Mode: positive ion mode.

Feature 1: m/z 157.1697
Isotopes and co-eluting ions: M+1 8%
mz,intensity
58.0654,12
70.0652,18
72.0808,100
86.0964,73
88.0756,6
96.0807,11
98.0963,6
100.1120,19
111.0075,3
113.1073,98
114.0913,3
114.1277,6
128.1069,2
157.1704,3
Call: Assigned ions: 113.1073 C6H13N2+, 86.0964 C5H12N+, 72.0808 C4H10N+. Ion C9H21N2+, likely [M+H]+ of C9H20N2; structure open. Confidence 0.84. Eluted at 0.2 min.

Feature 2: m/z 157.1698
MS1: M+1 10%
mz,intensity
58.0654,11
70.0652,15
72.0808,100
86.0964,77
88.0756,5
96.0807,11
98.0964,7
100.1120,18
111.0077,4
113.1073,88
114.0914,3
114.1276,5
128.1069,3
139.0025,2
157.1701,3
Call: Fragments: 113.1073 C6H13N2+, 86.0964 C5H12N+, 72.0808 C4H10N+. Ion C9H21N2+, likely [M+H]+ of C9H20N2; structure open. Confidence 0.84. Eluted at 1.0 min.

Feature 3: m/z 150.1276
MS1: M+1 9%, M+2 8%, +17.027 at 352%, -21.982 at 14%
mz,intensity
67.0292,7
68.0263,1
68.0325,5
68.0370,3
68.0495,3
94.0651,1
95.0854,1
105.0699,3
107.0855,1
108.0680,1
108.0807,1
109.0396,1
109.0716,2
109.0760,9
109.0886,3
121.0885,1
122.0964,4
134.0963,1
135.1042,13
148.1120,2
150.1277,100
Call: Mass differences fit C2H4 to 122.0964, C2H7N to 105.0699. Peaks explained: 122.0964 C8H12N+, 68.0495 C4H6N+. Ion formula C10H16N+; adduct and structure open. Eluted at 1.1 min.

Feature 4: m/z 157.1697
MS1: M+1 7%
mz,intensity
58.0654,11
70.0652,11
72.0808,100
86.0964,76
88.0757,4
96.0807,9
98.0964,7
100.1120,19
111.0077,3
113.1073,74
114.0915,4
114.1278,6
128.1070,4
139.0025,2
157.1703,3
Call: Fragments: 113.1073 C6H13N2+, 100.1120 C6H14N+, 86.0964 C5H12N+, 72.0808 C4H10N+, 70.0652 C4H8N+, 58.0654 C3H8N+. Ion C9H21N2+, likely [M+H]+ of C9H20N2; structure open. Confidence 0.84. Eluted at 1.8 min.

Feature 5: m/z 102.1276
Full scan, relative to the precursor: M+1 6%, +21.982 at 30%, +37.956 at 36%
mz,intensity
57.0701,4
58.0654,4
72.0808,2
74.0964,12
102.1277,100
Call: Mass differences fit C2H4 to 74.0964, C2H7N to 57.0701. Assigned ions: 74.0964 C4H12N+, 58.0654 C3H8N+, 57.0701 C4H9+. Ion C6H16N+, likely [M+H]+ of C6H15N; structure open. Class: Organonitrogen compounds. Confidence 0.90. Eluted at 2.2 min.
Candidates for C6H15N [M+H]+, with the chance of each: Triethylamine, CCN(CC)CC 0.44 | none of these 0.56

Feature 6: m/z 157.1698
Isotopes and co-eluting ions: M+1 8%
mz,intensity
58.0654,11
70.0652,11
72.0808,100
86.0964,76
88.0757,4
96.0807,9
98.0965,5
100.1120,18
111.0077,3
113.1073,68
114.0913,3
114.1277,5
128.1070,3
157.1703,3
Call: Peaks explained: 113.1073 C6H13N2+, 86.0964 C5H12N+, 72.0808 C4H10N+. Ion C9H21N2+, likely [M+H]+ of C9H20N2; structure open. Confidence 0.84. Eluted at 2.3 min.

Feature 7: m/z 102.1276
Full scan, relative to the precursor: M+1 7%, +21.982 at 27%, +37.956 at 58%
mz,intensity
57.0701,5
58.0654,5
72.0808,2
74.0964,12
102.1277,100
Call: Mass differences fit C2H4 to 74.0964, C2H7N to 57.0701. Peaks explained: 74.0964 C4H12N+, 57.0701 C4H9+. Ion C6H16N+, likely [M+H]+ of C6H15N; structure open. Class: Organonitrogen compounds. Confidence 0.90. Eluted at 2.6 min.
Candidates for C6H15N [M+H]+, with the chance of each: Triethylamine, CCN(CC)CC 0.44 | none of these 0.56

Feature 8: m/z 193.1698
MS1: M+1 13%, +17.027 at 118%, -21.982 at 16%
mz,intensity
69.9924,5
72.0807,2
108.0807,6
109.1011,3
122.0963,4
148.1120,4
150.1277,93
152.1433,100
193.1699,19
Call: Peaks explained: 152.1433 C10H18N+, 150.1277 C10H16N+. Best ion formula, uncertain: C12H21N2+. Confidence 0.86. Eluted at 2.7 min.

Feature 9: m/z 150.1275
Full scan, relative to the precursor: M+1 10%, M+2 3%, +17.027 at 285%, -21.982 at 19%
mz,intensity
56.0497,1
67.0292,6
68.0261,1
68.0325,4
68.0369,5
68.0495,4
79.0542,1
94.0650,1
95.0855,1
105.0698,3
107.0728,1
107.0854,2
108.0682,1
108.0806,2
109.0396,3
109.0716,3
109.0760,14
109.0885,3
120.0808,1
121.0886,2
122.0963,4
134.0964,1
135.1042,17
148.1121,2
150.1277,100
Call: Mass differences fit C2H4 to 122.0963, C3H6 to 108.0806, C2H7N to 105.0698. Main product ions: 122.0963 C8H12N+, 107.0854 C8H11+, 105.0698 C8H9+, 68.0495 C4H6N+. Ion formula C10H16N+; adduct and structure open. Eluted at 2.8 min.

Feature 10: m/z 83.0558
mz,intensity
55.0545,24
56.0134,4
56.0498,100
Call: No formula scored well. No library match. The spectrum may be mixed. Eluted at 3.3 min.

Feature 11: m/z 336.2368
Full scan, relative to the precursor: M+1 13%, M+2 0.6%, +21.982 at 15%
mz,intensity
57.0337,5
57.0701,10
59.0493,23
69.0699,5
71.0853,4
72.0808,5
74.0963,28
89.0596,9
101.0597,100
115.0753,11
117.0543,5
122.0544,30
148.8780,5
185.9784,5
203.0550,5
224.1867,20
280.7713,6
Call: Best ion formula, uncertain: C16H34NO6+. This ion alone may not settle the call. Confidence 0.73. Eluted at 3.9 min.

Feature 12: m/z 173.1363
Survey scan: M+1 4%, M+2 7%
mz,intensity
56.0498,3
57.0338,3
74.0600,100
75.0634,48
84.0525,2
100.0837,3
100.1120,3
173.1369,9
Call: Likely CC1(C)CC(=O)CC(C)(C)N1O (C9H17NO2, [M+H]+). What was isolated is the M+1 isotope of that ion. Confidence 0.73. Eluted at 4.3 min.

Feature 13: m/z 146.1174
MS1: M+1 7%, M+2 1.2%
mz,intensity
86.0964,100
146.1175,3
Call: Mass differences fit C2H4O2 to 86.0964. Ion formula C7H16NO2+; adduct and structure open. Class: Carboxylic acids and derivatives. A better scan would help confirm this. Confidence 0.98. Eluted at 5.0 min.

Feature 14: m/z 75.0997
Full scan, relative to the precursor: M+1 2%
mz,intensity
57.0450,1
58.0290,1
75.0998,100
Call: Best ion formula, uncertain: C4H12N+. What was isolated is the M+1 isotope of that ion. Eluted at 5.1 min.

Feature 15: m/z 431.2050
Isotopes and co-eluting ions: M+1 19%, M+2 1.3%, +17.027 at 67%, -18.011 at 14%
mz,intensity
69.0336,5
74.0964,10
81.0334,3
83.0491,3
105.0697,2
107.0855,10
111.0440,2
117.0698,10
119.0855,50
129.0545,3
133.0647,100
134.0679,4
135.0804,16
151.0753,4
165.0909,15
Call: Fragments: 135.0804 C9H11O+, 133.0647 C9H9O+, 119.0855 C9H11+. Best ion formula, uncertain: C24H31O7+. Confidence 0.58. Eluted at 5.3 min.

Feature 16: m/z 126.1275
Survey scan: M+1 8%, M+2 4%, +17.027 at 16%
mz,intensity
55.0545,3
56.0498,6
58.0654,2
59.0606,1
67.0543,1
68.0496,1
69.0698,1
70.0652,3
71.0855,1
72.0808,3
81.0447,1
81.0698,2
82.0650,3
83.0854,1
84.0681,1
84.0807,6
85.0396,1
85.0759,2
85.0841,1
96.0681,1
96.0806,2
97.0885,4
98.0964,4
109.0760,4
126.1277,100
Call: Mass differences fit C2H4 to 98.0964, C3H6 to 84.0807, C2H7N to 81.0698, C4H8 to 70.0652. Main product ions: 98.0964 C6H12N+, 84.0807 C5H10N+, 56.0498 C3H6N+. Ion C8H16N+, likely [M+H]+ of C8H15N; structure open. Confidence 0.72. Eluted at 5.7 min.

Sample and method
Source: Mus musculus
MS platform: Thermo Exactive Plus Orbitrap
This injection: time: 9 h; method: HILIC, positive mode; material: bone marrow-derived macrophages; treatment: cystine starvation; genotype: wild type; chromatography: HILIC; XBridge BEH Amide (150 x 2.1mm, 2.5um)
Project: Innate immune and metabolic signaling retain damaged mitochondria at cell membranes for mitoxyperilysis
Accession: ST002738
